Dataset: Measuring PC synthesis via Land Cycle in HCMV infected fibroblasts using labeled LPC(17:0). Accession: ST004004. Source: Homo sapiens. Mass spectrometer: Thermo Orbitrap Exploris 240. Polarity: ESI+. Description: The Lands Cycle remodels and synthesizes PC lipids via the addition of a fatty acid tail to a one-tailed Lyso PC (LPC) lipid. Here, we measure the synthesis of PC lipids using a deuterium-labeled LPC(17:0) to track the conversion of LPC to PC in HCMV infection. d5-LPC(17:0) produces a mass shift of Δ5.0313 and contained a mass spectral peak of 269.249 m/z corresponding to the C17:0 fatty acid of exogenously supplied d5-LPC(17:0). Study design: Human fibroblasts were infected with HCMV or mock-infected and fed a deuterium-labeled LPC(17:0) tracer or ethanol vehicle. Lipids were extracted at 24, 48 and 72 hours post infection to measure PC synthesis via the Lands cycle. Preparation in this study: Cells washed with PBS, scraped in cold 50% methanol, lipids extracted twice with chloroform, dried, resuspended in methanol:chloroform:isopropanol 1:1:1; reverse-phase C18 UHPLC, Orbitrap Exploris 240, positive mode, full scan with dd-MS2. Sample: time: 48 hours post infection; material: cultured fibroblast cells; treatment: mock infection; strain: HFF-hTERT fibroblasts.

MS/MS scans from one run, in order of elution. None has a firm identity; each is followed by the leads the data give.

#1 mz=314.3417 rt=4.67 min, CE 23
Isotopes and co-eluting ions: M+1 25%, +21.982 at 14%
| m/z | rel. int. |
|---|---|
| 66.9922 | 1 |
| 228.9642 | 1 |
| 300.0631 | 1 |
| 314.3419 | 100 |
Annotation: Ion formula C20H44NO+; adduct and structure open. A better scan would help confirm this.

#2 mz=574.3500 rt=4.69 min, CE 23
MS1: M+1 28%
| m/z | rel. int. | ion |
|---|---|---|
| 65.8895 | 1 |  |
| 115.9687 | 1 |  |
| 167.9803 | 2 |  |
| 184.0735 | 100 | C5H15NO4P+ |
| 185.9725 | 2 |  |
| 206.9376 | 1 |  |
| 306.7127 | 1 |  |
| 350.4036 | 1 |  |
| 574.3503 | 16 | C29H53NO8P+ (precursor) |
Annotation: Ion formula probably C29H53NO8P+.

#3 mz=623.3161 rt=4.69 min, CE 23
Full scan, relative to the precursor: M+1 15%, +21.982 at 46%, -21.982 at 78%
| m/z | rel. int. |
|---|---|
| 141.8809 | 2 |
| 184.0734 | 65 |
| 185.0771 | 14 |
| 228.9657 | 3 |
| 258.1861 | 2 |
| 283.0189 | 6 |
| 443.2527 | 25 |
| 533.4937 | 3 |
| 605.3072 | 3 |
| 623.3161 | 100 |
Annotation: Neutral losses: C6H12O6 to 443.2527. Formula candidates: C23H53N4O11P2+ (89% of fragment height).

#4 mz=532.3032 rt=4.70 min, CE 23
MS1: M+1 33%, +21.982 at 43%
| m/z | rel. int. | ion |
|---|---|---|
| 103.0392 | 27 | C4H7O3+ |
| 228.9716 | 15 |  |
| 232.8280 | 14 |  |
| 234.9122 | 13 |  |
| 302.0323 | 11 |  |
| 391.2853 | 100 | C24H39O4+ (C2H8NO4P lost) |
| 417.9889 | 11 |  |
| 473.2651 | 41 | C24H42O7P+ (C2H5NO lost) |
| 498.2662 | 13 |  |
| 517.0192 | 10 |  |
Annotation: Ion formula probably C26H47NO8P+. Likely class: Glycerophospholipids.

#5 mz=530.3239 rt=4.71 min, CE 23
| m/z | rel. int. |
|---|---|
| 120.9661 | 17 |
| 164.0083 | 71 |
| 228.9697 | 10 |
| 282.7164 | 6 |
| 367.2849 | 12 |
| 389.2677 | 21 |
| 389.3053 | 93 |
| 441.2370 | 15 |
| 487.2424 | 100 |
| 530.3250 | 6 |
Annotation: Ion formula probably C27H49NO7P+. The spectrum may be mixed.

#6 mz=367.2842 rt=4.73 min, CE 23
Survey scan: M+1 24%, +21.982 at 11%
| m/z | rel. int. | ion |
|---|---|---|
| 69.0699 | 2 | C5H9+ |
| 95.0853 | 2 | C7H11+ |
| 121.1012 | 2 | C9H13+ |
| 131.1252 | 1 |  |
| 135.1169 | 3 | C10H15+ |
| 228.9618 | 2 |  |
| 247.2405 | 2 |  |
| 265.2522 | 2 | C18H33O+ (C4H6O3 lost) |
| 267.9720 | 1 |  |
| 367.2843 | 100 | C22H39O4+ (precursor) |
Annotation: Ion formula probably C22H39O4+.
Chance of each structure for C22H38O4 [M+H]+: plakortide H, CCC=CC(CC)CC(C)=CC1(CC)CC(CC)C(CC(=O)OC)OO1 (20%); (2-ethenoxy-2-oxoethyl) (Z)-octadec-9-enoate, C=COC(=O)COC(=O)CCCCCCCC=CCCCCCCCC (6%); not listed (74%)

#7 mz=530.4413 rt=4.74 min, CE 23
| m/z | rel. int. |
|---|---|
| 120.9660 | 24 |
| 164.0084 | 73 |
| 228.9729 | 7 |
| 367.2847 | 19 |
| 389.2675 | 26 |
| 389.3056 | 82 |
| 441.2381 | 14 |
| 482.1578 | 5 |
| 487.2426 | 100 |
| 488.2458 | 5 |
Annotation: Ion formula probably C30H60NO6+. A better scan would help confirm this. Much of the strong signal is not assigned to this ion. The spectrum may be mixed.

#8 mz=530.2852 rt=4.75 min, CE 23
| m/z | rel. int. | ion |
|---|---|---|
| 120.9662 | 15 |  |
| 164.0083 | 75 | C2H8NNaO4P+ |
| 228.9697 | 10 |  |
| 367.2850 | 20 | C22H39O4+ (C2H7NNaO4P lost) |
| 389.2671 | 32 | C22H38NaO4+ (C2H8NO4P lost) |
| 389.3052 | 94 |  |
| 441.2374 | 14 | C21H39NaO6P+ (C3H7NO2 lost) |
| 487.2426 | 100 | C22H41NaO8P+ (C2H5N lost) |
| 487.2834 | 8 |  |
| 530.2831 | 94 | C24H46NNaO8P+ (precursor) |
Annotation: Ion C24H46NNaO8P+, likely [M+Na]+ of C24H46NO8P; structure open. Likely class: Glycerophospholipids. The spectrum may be mixed.

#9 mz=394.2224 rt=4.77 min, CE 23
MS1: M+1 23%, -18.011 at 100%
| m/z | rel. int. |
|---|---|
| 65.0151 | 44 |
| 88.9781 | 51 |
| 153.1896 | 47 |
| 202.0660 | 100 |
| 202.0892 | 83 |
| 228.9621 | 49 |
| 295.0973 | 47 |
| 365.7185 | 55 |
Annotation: Ion formula probably C21H32NO6+. A better scan would help confirm this. Much of the strong signal is not assigned to this ion.

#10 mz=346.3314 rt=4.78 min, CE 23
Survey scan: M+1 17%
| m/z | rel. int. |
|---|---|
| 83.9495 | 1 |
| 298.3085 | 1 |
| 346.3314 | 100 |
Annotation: Ion formula C20H44NO3+; adduct and structure open. A better scan would help confirm this.

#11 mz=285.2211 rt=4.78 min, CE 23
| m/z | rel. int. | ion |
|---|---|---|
| 93.9430 | 6 |  |
| 147.1170 | 8 | C11H15+ (C9H14O lost) |
| 174.9687 | 7 |  |
| 187.1487 | 10 | C14H19+ (C6H10O lost) |
| 228.9639 | 15 |  |
| 243.1741 | 47 | C17H23O+ (C3H6 lost) |
| 267.2101 | 11 | C20H27+ (H2O lost) |
| 285.2212 | 100 | C20H29O+ (precursor) |
Annotation: [M+H-2H2O]+ of C20H32O3; best candidate, uncertain: CC1=CC(=O)CC2C1(C)CCC(C)C2(C)CCC(C)CC(=O)O. Likely class: Prenol lipids. The spectrum may be mixed.
Chance of each structure: CC1=CC(=O)CC2C1(C)CCC(C)C2(C)CCC(C)CC(=O)O as [M+H-2H2O]+ (59%); Dehydroabietal, CC(C)c1ccc2c(c1)CCC1C(C)(C=O)CCCC21C as [M+H]+ (9%); not listed (32%)

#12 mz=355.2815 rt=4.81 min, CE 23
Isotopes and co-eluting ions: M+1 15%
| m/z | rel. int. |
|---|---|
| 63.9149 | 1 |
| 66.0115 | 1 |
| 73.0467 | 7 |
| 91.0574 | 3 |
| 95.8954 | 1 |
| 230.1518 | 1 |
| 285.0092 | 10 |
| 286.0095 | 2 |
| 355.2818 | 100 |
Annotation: Reads as siloxane background ion.

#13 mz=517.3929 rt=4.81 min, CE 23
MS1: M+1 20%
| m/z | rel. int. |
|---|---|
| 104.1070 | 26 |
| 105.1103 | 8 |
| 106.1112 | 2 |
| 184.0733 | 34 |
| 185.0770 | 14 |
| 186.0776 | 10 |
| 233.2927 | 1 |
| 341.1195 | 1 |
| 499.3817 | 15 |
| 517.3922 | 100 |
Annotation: Neutral losses: H2O to 499.3817.

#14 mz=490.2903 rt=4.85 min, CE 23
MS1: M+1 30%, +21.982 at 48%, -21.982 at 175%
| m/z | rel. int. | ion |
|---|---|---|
| 78.9767 | 3 |  |
| 112.1231 | 3 |  |
| 113.9622 | 3 |  |
| 225.8370 | 3 |  |
| 228.9622 | 8 |  |
| 387.9592 | 3 |  |
| 429.2372 | 20 | C20H39NaO6P+ (C2H7NO lost) |
| 447.2480 | 100 | C20H41NaO7P+ (C2H5N lost) |
| 490.2902 | 71 | C22H46NNaO7P+ (precursor) |
Annotation: Tentatively the lipid LPE 17:0 (C22H46NO7P, [M+Na]+).

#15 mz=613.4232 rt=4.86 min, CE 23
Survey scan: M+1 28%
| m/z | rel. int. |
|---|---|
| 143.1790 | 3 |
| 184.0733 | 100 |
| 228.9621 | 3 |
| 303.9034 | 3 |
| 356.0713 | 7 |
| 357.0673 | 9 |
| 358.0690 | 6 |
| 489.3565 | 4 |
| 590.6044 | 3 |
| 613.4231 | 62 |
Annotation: Formula candidates: C34H62O7P+ (48% of fragment height).
